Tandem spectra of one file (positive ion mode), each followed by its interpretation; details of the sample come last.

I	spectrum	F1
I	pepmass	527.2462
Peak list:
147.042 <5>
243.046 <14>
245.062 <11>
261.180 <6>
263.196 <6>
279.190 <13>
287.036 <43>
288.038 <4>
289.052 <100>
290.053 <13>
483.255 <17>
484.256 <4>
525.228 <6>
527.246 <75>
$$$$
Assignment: Mass differences fit CO2 to 483.255. C24H40NaO11+; most likely C24H40O11 as [M+Na]+. No structure assigned. Estimated probability 0.85. RT 4.4 min.

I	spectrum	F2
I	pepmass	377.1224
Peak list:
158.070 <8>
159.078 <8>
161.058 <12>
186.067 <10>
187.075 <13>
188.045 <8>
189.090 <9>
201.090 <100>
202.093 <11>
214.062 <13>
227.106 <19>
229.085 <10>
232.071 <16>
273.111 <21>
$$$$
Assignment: Mass differences fit C6H8O6 to 201.090. C19H21O8+; most likely C19H20O8 as [M+H]+. No structure assigned. Estimated probability 0.78. RT 4.5 min.

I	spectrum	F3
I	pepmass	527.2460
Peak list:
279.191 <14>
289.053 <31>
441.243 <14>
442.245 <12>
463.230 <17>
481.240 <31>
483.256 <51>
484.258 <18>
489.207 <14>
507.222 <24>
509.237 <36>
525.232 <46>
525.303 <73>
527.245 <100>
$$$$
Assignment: Mass differences fit CO2 to 483.256, CH2O2 to 481.240, CH2O2 + H2O to 463.230, C3H2O3 to 441.243. Ion formula C24H40NaO11+; adduct and structure open. This scan alone may not settle the call. RT 4.6 min.

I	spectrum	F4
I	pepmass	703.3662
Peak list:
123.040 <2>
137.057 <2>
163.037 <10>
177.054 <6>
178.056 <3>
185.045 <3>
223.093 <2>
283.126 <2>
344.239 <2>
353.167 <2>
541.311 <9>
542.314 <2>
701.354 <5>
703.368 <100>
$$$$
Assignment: Mass differences fit C6H10O5 to 541.311. C36H56NaO12+; most likely C36H56O12 as [M+Na]+. No structure assigned. This scan alone may not settle the call. Estimated probability 0.91. RT 4.7 min.

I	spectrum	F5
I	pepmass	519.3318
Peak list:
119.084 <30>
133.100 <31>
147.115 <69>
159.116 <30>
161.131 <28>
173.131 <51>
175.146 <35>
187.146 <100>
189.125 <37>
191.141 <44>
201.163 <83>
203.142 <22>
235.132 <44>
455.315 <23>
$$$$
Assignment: Mass differences fit CH2O2 + H2O to 455.315. [M+H]+ of C30H46O7; a weak lead is CC1(C)CCC2(C(=O)O)CCC3(C)C(=CCC4C5(C)CC(O)C(O)C(C)(C(=O)O)C5CCC43C)C2C1O or something close to it. Estimated probability 0.56. RT 4.7 min.

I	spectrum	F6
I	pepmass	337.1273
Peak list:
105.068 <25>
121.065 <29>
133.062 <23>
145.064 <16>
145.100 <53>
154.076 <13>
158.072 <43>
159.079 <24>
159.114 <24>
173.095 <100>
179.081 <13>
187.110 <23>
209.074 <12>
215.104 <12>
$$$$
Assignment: C17H21O7+; most likely C17H20O7 as [M+H]+. No structure assigned. Estimated probability 0.77. RT 4.7 min.

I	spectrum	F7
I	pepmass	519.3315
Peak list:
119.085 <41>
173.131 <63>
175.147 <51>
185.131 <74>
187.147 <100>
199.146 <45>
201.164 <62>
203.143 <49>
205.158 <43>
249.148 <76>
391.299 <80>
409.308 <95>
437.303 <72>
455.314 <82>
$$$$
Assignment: Mass differences fit CH2O2 + H2O to 455.314. [M+H]+ of C30H46O7; a weak lead is CC1(C)CCC2(C(=O)O)CCC3(C)C(=CCC4C5(C)CC(O)C(O)C(C)(C(=O)O)C5CCC43C)C2C1O or something close to it. Estimated probability 0.68. RT 4.7 min.
Candidates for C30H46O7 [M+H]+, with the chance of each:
  CC1(C)CCC2(C(=O)O)CCC3(C)C(=CCC4C5(C)CC(O)C(O)C(C)(C(=O)O)C5CCC43C)C2C1O (0.11)
  Corosin, CC1CCC2(C(=O)O)CCC3(C)C(=CCC4C5(C)CC(O)C(O)C(C)(C(=O)O)C5CCC43C)C2C1(C)O (0.04)
  something else (0.85)

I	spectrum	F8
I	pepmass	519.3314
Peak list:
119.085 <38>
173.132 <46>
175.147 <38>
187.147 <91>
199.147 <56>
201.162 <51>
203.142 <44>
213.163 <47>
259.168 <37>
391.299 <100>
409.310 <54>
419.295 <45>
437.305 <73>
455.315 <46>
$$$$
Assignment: Mass differences fit CH2O2 + H2O to 455.315. [M+H]+ of C30H46O7; a weak lead is CC1(C)CCC2(C(=O)O)CCC3(C)C(=CCC4C5(C)CC(O)C(O)C(C)(C(=O)O)C5CCC43C)C2C1O or something close to it. Class: Prenol lipids. Estimated probability 0.68. RT 4.8 min.
Candidates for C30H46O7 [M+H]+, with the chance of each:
  CC1(C)CCC2(C(=O)O)CCC3(C)C(=CCC4C5(C)CC(O)C(O)C(C)(C(=O)O)C5CCC43C)C2C1O (0.11)
  Corosin, CC1CCC2(C(=O)O)CCC3(C)C(=CCC4C5(C)CC(O)C(O)C(C)(C(=O)O)C5CCC43C)C2C1(C)O (0.04)
  something else (0.85)

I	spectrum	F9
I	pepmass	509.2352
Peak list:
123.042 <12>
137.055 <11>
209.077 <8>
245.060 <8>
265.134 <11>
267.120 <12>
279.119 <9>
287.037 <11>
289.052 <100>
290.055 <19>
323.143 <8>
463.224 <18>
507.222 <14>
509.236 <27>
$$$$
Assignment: Mass differences fit CH2O2 to 463.224. C24H38NaO10+; most likely C24H38O10 as [M+Na]+. No structure assigned. This scan alone may not settle the call. Estimated probability 0.91. RT 4.9 min.

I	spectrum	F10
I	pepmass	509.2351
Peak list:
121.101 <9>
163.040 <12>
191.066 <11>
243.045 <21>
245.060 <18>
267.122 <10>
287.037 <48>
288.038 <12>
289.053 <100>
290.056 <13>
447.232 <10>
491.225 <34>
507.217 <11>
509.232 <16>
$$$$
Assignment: Mass differences fit H2O to 491.225. C24H38NaO10+; most likely C24H38O10 as [M+Na]+. No structure assigned. This scan alone may not settle the call. Estimated probability 0.92. RT 5.0 min.

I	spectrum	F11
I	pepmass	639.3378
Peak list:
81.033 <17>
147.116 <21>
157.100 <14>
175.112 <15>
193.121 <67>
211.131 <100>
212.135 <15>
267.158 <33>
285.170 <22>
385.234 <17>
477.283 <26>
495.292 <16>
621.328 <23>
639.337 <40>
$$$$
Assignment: Mass differences fit H2O to 621.328. Tentative formulas, best first: C37H46F3N2O4+, score 0.80; C37H48N2NaO6+, score 0.10. Top candidate: [M+H]+ of C37H45F3N2O4. RT 5.1 min.

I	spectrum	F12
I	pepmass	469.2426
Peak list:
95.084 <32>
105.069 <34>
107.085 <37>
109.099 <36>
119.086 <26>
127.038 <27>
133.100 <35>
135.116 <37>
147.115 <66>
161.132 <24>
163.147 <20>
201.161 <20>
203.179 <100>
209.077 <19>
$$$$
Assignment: Ion formula C24H37O9+; adduct and structure open. This scan alone may not settle the call. Estimated probability 0.96. RT 5.1 min.

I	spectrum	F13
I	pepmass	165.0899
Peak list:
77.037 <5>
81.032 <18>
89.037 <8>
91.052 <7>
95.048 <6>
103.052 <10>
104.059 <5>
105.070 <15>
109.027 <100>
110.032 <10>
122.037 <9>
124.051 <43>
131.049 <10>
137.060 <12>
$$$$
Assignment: Mass differences fit C4H8 to 109.027, C2H4O2 to 105.070. Ion formula C10H13O2+; adduct and structure open. Estimated probability 1.00. RT 5.2 min.

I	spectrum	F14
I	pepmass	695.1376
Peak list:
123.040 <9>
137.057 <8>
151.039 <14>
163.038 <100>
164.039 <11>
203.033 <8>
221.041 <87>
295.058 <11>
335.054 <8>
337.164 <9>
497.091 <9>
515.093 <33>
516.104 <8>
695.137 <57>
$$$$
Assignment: Ion formula probably C35H28NaO14+. Another ion of the same compound would help confirm this. Estimated probability 0.73. RT 5.3 min.

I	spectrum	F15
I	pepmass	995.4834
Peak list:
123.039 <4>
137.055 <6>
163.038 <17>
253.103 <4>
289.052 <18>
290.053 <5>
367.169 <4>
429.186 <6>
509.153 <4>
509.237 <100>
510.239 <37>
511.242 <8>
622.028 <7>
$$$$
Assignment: Ion formula probably C48H76NaO20+. This scan alone may not settle the call. Estimated probability 0.81. RT 5.5 min.

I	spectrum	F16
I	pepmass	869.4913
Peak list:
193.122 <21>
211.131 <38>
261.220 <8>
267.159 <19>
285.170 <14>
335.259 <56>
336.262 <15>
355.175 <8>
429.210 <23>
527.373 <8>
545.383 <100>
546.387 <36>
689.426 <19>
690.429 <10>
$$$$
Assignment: Mass differences fit C6H12O6 to 689.426, C12H20O10 to 545.383. A weak lead: LPA 18:2, C21H39O7P, [2M+H]+. Another ion of the same compound would help confirm this. Estimated probability 0.54. RT 7.1 min.

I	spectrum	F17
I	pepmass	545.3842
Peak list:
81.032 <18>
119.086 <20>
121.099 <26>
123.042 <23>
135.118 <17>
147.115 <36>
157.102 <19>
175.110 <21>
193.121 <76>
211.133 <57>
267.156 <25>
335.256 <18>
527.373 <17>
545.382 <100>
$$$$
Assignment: Mass differences fit H2O to 527.373. Tentative formulas, best first: C33H53O6+, score 0.73; C30H57O6S+, score 0.27. RT 7.5 min.

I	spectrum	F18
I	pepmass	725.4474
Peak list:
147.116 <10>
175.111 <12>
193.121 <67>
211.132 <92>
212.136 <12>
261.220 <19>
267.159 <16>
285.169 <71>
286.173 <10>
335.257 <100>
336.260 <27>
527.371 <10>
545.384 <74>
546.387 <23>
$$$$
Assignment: Mass differences fit C6H12O6 to 545.384. Ion formula probably C39H65O12+. Another ion of the same compound would help confirm this. Estimated probability 0.62. RT 7.6 min.

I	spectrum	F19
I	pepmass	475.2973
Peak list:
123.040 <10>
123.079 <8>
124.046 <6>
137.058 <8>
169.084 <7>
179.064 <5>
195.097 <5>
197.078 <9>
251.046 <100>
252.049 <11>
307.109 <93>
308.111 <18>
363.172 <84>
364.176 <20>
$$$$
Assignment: C28H44O4P+; most likely C28H43O4P as [M+H]+. No structure assigned. Class: Organic phosphoric acids and derivatives. Estimated probability 0.86. RT 8.3 min.
Candidates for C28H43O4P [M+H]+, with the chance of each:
  bis(2,4-ditert-butylphenyl) hydrogen phosphate, CC(C)(C)c1ccc(OP(=O)(O)Oc2ccc(C(C)(C)C)cc2C(C)(C)C)c(C(C)(C)C)c1 (0.30)
  bis(2,6-ditert-butylphenyl) hydrogen phosphate, CC(C)(C)c1cccc(C(C)(C)C)c1OP(=O)(O)Oc1c(C(C)(C)C)cccc1C(C)(C)C (0.07)
  CC(C)(C)CC(C)(C)c1ccc(OP(=O)(O)Oc2ccc(C(C)(C)CC(C)(C)C)cc2)cc1 (0.04)
  bis(3,5-ditert-butylphenyl) hydrogen phosphate, CC(C)(C)c1cc(OP(=O)(O)Oc2cc(C(C)(C)C)cc(C(C)(C)C)c2)cc(C(C)(C)C)c1 (0.03)
  something else (0.56)

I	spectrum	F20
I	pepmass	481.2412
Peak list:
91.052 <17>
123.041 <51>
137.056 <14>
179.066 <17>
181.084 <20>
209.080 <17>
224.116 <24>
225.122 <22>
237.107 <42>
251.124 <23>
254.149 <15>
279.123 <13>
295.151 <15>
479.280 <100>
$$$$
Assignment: Ion formula probably C23H38NaO9+. This scan alone may not settle the call. Estimated probability 0.50. RT 9.9 min.

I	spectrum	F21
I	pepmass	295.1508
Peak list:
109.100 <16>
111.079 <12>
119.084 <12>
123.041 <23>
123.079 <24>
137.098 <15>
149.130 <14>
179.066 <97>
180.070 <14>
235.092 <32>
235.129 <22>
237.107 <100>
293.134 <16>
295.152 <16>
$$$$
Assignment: Mass differences fit C2H4O2 to 235.129. Ion formula probably C16H23O5+. The call may need more than this one scan. Much of the strong signal is not assigned to this ion. RT 10.5 min.

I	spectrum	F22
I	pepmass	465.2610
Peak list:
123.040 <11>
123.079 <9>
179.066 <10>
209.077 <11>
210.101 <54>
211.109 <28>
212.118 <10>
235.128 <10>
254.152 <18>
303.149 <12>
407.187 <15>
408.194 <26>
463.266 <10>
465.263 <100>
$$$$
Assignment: No annotation. RT 10.7 min.

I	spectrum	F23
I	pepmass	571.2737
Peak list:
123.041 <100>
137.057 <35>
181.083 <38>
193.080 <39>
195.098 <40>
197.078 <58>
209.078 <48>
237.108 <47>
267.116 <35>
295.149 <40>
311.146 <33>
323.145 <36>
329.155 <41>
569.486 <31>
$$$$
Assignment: Tentative formulas, best first: C28H43O12+, score 0.26. RT 10.9 min.

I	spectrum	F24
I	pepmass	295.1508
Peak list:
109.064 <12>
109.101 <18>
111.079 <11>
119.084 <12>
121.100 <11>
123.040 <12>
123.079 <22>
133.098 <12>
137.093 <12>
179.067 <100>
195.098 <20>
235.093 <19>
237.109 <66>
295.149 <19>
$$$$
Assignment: Mass differences fit C6H10O5 to 133.098. Low-mass fragments fit 109.101 C8H13+. Tentative formulas, best first: C14H22F3O3+, score 0.10. RT 11.0 min.

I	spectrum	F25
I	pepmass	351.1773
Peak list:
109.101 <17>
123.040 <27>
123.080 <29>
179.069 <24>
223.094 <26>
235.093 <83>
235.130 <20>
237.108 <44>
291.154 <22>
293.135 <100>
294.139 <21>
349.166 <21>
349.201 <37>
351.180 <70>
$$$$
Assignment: Mass differences fit C2H4O2 to 291.154. Low-mass fragments fit 109.101 C8H13+. Tentative formulas, best first: C19H27O6+, score 0.34. RT 11.2 min.

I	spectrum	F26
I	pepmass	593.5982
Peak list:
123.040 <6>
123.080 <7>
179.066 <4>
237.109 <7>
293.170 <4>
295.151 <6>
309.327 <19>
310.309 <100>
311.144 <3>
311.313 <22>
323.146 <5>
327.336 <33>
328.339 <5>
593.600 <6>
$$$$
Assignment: [M+H]+ of C38H76N2O2; a weak lead is CCCCCCCCCCCCCCCCCC(=O)NCCNC(=O)CCCCCCCCCCCCCCCCC or something close to it. Estimated probability 0.67. RT 11.4 min.
Candidates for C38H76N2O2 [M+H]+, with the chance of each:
  CCCCCCCCCCCCCCCCCC(=O)NCCNC(=O)CCCCCCCCCCCCCCCCC (0.67)
  N-(2-aminoethyl)-N-octadecanoyloctadecanamide, CCCCCCCCCCCCCCCCCC(=O)N(CCN)C(=O)CCCCCCCCCCCCCCCCC (0.03)
  CC(C)CCCCCCCCCCCCCCC(=O)NCCNC(=O)CCCCCCCCCCCCCCC(C)C (0.03)
  something else (0.27)

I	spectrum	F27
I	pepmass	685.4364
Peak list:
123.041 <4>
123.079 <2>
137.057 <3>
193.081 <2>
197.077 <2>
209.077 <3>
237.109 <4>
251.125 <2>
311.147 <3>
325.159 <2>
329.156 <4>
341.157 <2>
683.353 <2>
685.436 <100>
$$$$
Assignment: Ion formula probably C42H63NaO4P+. Another ion of the same compound would help confirm this. RT 11.5 min.

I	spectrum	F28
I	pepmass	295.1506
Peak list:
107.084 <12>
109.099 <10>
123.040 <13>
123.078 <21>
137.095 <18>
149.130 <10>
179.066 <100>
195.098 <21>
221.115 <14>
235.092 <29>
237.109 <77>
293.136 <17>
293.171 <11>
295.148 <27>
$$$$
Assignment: Tentative formulas, best first: C14H24NaO5+, score 0.09. RT 11.6 min.

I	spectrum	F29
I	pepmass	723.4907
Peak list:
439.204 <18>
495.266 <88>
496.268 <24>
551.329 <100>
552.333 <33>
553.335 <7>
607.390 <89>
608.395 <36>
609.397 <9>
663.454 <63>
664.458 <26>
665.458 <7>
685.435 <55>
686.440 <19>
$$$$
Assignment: Ion formula C41H72O8P+; adduct and structure open. This scan alone may not settle the call. Much of the strong signal is not assigned to this ion. RT 11.6 min.

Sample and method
Source given for the study: food metagenome
Instrument: maXis
Preparation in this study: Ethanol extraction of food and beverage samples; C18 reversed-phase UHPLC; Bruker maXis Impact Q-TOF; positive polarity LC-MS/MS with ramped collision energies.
Material: food and beverage
Extract: ethanol
Method: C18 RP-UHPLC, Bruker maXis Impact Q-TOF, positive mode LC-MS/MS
Study: Global Foodomics dataset 3500
